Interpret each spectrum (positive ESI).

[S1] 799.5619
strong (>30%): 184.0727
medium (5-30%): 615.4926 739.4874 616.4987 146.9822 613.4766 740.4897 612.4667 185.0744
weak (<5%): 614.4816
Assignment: A weak lead: PC 36:4;O, C44H80NO9P, [M+H]+. The selected precursor is its M+1 isotope peak. RT 8.5 min.

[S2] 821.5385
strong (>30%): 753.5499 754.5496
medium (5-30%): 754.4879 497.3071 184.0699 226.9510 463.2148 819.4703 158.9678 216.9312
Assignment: Tentative composition C45H83KO8P+. Another ion of the same compound would help confirm this. RT 9.5 min.
Fragment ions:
216.9312: C4H3KO6P+
226.9510: C6H5KO5P+

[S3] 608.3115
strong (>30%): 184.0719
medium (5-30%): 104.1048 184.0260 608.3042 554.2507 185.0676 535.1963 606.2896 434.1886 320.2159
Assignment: Ion C28H51NO11P+, likely [M+H]+ of C28H50NO11P; structure open. This scan alone may not settle the call. RT 3.9 min.
Chance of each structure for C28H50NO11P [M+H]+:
2-(prostaglandin G2)-glycero-3-phosphocholine, CCCCCC(C=CC1C2CC(OO2)C1CC=CCCCC(=O)OC(CO)COP(=O)([O-])OCC[N+](C)(C)C)OO: 25%
CCCCCC(O)C=CC1C(O)CC(O)C1CC=CCC(=O)OCC(COP(=O)([O-])OCC[N+](C)(C)C)OC(C)=O: 3%
not listed: 72%

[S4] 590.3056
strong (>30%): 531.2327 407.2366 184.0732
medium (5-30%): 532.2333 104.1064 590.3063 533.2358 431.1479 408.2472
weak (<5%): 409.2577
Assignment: A weak lead: PC 18:1;O2, C26H50NO10P, [M+Na]+. Another ion of the same compound would help confirm this. RT 3.9 min.
Fragment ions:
104.1064: C5H14NO+
531.2327: C23H41NaO10P+ (loss of C3H9N)
590.3063: C26H50NNaO10P+ (precursor)

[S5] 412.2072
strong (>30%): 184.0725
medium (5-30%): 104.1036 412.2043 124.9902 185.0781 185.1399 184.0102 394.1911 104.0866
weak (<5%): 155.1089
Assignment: Ion formula C17H35NO8P+; adduct and structure open. This scan alone may not settle the call. RT 3.9 min.

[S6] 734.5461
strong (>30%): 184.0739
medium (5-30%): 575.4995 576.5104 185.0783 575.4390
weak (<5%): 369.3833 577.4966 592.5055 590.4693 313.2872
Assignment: Tentative composition C43H77NO6P+. Another ion of the same compound would help confirm this. RT 8.2 min.
Fragment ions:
575.4390: C32H64O6P+

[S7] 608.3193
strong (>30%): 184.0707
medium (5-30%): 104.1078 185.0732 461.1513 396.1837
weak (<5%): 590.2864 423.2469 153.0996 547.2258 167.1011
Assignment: Tentative composition C28H51NO11P+. RT 4.0 min.

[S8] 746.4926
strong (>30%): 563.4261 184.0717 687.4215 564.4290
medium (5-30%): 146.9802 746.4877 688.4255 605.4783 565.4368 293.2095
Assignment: Tentative composition C37H74NNaO10P+. RT 7.7 min.
Fragment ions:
146.9802: C2H5NaO4P+
605.4783: C35H66NaO6+
687.4215: C34H65NaO10P+ (loss of C3H9N)
746.4877: C37H74NNaO10P+ (precursor)

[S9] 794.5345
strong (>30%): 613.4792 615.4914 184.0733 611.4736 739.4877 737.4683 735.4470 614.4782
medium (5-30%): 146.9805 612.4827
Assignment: Tentative composition C44H77NO9P+. Another ion of the same compound would help confirm this. RT 9.1 min.
Fragment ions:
737.4683: C41H70O9P+ (loss of C3H7N)
739.4877: C41H72O9P+ (loss of C3H5N)

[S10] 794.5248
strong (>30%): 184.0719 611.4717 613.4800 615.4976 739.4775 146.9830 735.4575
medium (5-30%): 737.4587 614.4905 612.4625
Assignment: A weak lead: PC 36:6;O, C44H76NO9P, [M+H]+. This scan alone may not settle the call. RT 9.1 min.
Fragment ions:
146.9830: C4H4O4P+
615.4976: C39H67O5+
735.4575: C41H68O9P+ (loss of C3H9N)

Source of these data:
Source given for the study: animalia
Instrument: maXis
Preparation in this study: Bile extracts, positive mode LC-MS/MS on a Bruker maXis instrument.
Material: bile
Method: positive mode LC-MS/MS, maXis
Title: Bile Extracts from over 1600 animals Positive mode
Tags: Bile Acids, Animals, Bile Salts
